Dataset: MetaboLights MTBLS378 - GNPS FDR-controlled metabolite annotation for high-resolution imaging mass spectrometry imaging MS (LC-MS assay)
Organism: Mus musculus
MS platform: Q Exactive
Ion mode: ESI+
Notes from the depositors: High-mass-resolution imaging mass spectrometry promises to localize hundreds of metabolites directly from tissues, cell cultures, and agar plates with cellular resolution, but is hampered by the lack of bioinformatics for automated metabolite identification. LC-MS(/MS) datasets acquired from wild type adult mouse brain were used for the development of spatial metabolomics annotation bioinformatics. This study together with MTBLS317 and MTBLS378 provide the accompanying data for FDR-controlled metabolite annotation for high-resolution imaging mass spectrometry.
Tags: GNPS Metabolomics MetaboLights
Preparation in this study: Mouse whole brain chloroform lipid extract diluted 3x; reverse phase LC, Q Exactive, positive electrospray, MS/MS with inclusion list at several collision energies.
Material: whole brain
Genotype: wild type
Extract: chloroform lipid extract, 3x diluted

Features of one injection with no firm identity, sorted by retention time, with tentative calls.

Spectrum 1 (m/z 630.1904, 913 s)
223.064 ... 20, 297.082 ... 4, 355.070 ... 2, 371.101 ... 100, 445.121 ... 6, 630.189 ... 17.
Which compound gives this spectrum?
Likely siloxane background ion. This scan alone may not settle the call.

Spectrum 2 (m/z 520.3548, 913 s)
97.128 ... 3, 120.114 ... 4, 211.861 ... 4, 299.062 ... 24, 300.063 ... 19, 416.037 ... 5, 503.329 ... 100 C30H48O4P+ (NH3 lost), 504.106 ... 30.
What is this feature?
Best ion formula, uncertain: C30H51NO4P+. Another ion of the same compound would help confirm this.

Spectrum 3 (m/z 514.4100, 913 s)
199.061 ... 9 C9H11O5+, 224.165 ... 20 C13H22NO2+, 255.123 ... 100 C13H19O5+, 311.187 ... 4, 335.249 ... 10, 367.248 ... 35, 497.383 ... 78 C29H53O6+ (NH3 lost), 514.405 ... 3 C29H56NO6+ (precursor).
Identity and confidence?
Best ion formula, uncertain: C29H56NO6+. This scan alone may not settle the call.

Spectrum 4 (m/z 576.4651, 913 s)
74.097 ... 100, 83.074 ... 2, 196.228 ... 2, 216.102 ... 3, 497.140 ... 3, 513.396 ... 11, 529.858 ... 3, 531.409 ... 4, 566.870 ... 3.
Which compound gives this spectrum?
Small ions: 74.097 C4H12N+. Formula candidates: C35H62NO5+, score 0.26.

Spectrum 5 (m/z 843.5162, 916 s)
184.074 ... 10, 361.274 ... 97 C23H37O3+, 362.277 ... 100, 385.274 ... 90, 386.277 ... 91, 672.505 ... 2, 723.592 ... 3.
Identity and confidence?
C48H76O10P+; most likely C48H75O10P as [M+H]+. No structure assigned.

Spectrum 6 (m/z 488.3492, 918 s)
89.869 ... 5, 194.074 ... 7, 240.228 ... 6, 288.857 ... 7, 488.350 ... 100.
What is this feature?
Best ion formula, uncertain: C26H51NO5P+. This scan alone may not settle the call.

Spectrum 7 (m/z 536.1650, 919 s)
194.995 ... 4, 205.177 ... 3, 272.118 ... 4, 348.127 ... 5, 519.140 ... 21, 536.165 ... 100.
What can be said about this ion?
Likely siloxane background ion. This scan alone may not settle the call.

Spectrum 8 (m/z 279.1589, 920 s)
57.071 ... 15 C4H9+, 71.040 ... 11, 71.045 ... 22, 71.889 ... 2, 73.959 ... 2, 149.023 ... 100 C8H5O3+ (C8H18O lost).
Annotation?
[M+H]+ of C16H22O4; a weak lead is Dibutyl phthalate, CCCCOC(=O)c1ccccc1C(=O)OCCCC or something close to it. Likely class: Benzene and substituted derivatives.
Chance of each structure for C16H22O4 [M+H]+: Dibutyl phthalate, CCCCOC(=O)c1ccccc1C(=O)OCCCC, p=0.53; Diisobutyl phthalate, CC(C)COC(=O)c1ccccc1C(=O)OCC(C)C, p=0.14; MEHP, CCCCC(CC)COC(=O)c1ccccc1C(=O)O, p=0.03; other, p=0.30

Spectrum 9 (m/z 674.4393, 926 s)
62.926 ... 2, 184.074 ... 13 C5H15NO4P+, 199.001 ... 2 C4H8O7P+, 200.001 ... 2, 250.721 ... 2, 470.098 ... 3, 570.040 ... 3, 674.437 ... 100 C35H65NO9P+ (precursor).
Which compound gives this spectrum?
Tentatively the lipid PS O-29:3 (C35H64NO9P, [M+H]+).

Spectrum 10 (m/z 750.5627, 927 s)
71.882 ... 15, 79.028 ... 19, 177.984 ... 17, 184.074 ... 100 C5H15NO4P+, 427.128 ... 20, 460.199 ... 20, 479.541 ... 23, 515.184 ... 19, 618.518 ... 25 C35H73NO5P+ (C5H8O4 lost), 723.475 ... 29.
What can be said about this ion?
Best ion formula, uncertain: C40H81NO9P+.

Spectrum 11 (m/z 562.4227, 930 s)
94.939 ... 5, 159.139 ... 5 C9H19O2+, 170.868 ... 5, 180.865 ... 5, 381.354 ... 6 C28H45+ (C2H16NO6P lost), 396.896 ... 6, 464.445 ... 22 C30H58NO2+ (H3PO4 lost), 544.413 ... 100 C30H59NO5P+ (H2O lost), 562.416 ... 10.
What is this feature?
Tentatively the lipid CerP 30:1;O2 (C30H60NO6P, [M+H]+). This scan alone may not settle the call.

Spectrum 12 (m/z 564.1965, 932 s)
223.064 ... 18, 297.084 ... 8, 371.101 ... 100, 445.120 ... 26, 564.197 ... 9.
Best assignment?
Likely siloxane background ion. This scan alone may not settle the call.

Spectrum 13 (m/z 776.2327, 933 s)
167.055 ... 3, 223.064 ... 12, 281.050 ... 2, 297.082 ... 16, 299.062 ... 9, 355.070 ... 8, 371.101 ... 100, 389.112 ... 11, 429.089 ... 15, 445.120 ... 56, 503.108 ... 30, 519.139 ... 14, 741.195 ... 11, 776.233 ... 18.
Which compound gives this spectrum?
Likely siloxane background ion. This scan alone may not settle the call.

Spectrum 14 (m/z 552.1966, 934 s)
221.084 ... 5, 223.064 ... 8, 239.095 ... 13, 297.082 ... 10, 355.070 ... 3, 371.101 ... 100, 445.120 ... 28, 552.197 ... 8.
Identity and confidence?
Likely siloxane background ion. This scan alone may not settle the call.

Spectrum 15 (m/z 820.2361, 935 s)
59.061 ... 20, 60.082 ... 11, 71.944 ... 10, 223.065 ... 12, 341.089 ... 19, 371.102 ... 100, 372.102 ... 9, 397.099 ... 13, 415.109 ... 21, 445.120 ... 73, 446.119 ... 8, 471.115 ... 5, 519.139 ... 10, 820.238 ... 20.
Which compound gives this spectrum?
Small ions: 60.082 C3H10N+, 59.061 C2H7N2+.

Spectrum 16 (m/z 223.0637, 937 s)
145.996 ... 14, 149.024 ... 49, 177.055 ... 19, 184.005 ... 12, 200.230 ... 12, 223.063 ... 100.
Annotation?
Probably not a sample metabolite as such: calcium adduct ion, CaC10H15O3+. This scan alone may not settle the call.

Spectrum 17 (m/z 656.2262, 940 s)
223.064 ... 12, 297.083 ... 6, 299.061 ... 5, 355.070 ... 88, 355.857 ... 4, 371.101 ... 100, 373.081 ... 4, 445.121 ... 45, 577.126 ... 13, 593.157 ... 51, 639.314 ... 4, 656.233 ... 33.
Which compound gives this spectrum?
Likely siloxane background ion.

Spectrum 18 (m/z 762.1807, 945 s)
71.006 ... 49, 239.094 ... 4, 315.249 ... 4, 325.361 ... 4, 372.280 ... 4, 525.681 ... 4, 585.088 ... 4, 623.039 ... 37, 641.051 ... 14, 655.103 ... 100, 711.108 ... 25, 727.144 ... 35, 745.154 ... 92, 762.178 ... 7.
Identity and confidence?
Precursor loses NH3 to 745.154, H2O + NH3 to 727.144.

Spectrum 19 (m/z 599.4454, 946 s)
71.029 ... 16, 71.033 ... 6, 469.383 ... 100, 581.433 ... 23 C33H61N2O4S+ (H2O lost).
Which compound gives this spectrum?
Best ion formula, uncertain: C33H63N2O5S+. This scan alone may not settle the call.

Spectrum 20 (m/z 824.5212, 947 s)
169.026 ... 11, 184.074 ... 8, 269.226 ... 2, 293.226 ... 3, 311.237 ... 8, 385.275 ... 10, 479.258 ... 3, 695.504 ... 100, 723.622 ... 2, 806.554 ... 3, 807.498 ... 11 C46H73NaO8P+ (NH3 lost).
Which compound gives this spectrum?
Tentatively the lipid PC 38:8 (C46H76NO8P, [M+Na]+). Another ion of the same compound would help confirm this.

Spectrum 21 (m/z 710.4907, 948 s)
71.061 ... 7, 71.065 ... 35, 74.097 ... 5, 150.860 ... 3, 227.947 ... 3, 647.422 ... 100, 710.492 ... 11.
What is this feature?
Small ions: 74.097 C4H12N+, 71.061 C3H7N2+.

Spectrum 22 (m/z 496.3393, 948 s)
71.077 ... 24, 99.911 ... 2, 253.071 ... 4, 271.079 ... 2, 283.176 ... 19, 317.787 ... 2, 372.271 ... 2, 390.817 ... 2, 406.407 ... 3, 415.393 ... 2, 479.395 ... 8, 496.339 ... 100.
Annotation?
Ion formula C24H51NO7P+; adduct and structure open. This scan alone may not settle the call.

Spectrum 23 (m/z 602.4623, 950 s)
455.337 ... 100 C26H47O6+ (C7H17NO2 lost), 602.458 ... 14 C33H64NO8+ (precursor).
What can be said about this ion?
Best ion formula, uncertain: C33H64NO8+.
Chance of each structure for C33H60O8 [M+NH4]+: CCCCCCC(=O)OCC(COC(=O)CCCCCC)(COC(=O)CCCCCC)COC(=O)CCCCCC, p=0.13; other, p=0.87

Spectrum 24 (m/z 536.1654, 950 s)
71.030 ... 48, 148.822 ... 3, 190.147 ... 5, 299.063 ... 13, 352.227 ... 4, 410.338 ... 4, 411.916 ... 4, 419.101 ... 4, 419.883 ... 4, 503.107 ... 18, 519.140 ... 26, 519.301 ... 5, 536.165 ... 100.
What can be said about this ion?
Likely siloxane background ion. This scan alone may not settle the call.

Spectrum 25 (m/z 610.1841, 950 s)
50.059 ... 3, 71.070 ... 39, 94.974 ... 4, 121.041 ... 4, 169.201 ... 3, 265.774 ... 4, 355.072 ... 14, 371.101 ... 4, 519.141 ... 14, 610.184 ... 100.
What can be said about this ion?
Likely siloxane background ion. This scan alone may not settle the call.

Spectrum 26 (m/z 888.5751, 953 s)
184.074 ... 2, 385.274 ... 90, 387.288 ... 3, 389.305 ... 100 C25H41O3+, 404.824 ... 2, 536.199 ... 2, 723.497 ... 3, 747.506 ... 3, 871.553 ... 4.
What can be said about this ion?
Best ion formula, uncertain: C50H83NO10P+.

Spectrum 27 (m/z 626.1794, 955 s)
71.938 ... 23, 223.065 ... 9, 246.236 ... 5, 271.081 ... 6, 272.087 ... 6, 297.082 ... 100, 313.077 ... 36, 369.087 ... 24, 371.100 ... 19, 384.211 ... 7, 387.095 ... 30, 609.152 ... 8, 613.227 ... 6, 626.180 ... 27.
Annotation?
Likely siloxane background ion. This scan alone may not settle the call.

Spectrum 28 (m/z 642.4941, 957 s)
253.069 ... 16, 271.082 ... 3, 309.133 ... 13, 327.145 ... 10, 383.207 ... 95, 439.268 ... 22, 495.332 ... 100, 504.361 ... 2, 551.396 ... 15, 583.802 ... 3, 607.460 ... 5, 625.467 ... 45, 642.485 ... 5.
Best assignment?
Ion formula C36H68NO8+; adduct and structure open. This scan alone may not settle the call. Some main peaks are unassigned, so the spectrum may be mixed.

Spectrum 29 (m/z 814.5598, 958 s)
184.074 ... 79 C5H15NO4P+, 234.198 ... 2, 379.130 ... 2, 688.414 ... 2, 778.541 ... 8 C44H77NO8P+ (2 H2O lost), 780.557 ... 33, 796.549 ... 60 C44H79NO9P+ (H2O lost), 814.560 ... 100 C44H81NO10P+ (precursor).
Best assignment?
Best ion formula, uncertain: C44H81NO10P+. Likely class: Glycerophospholipids.
